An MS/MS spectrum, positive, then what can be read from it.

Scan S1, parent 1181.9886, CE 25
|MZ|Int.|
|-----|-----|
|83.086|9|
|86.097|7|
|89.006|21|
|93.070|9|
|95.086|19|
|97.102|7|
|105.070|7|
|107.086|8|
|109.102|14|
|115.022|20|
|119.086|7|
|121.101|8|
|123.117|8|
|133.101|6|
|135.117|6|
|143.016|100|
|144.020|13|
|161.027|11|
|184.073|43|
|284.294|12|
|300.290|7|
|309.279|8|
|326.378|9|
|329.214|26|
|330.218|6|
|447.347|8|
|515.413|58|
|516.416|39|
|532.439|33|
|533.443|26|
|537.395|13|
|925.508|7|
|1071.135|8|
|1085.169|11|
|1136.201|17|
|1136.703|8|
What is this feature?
By mass alone: 109.102 C8H13+, 107.086 C8H11+, 105.070 C8H9+, 97.102 C7H13+, 95.086 C7H11+, 93.070 C7H9+, 86.097 C5H12N+, 83.086 C6H11+. Formula: undetermined. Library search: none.

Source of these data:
Sample origin: Mus musculus
Instrument: Thermo Q Exactive Plus Orbitrap
Material: liver
Time: 12 weeks
Dose: 100 mg/kg body weight weekly
Treatment: 500 nm polystyrene microplastic
Sample metadata: sample source: Liver; chromatography: None (Direct infusion)
Project: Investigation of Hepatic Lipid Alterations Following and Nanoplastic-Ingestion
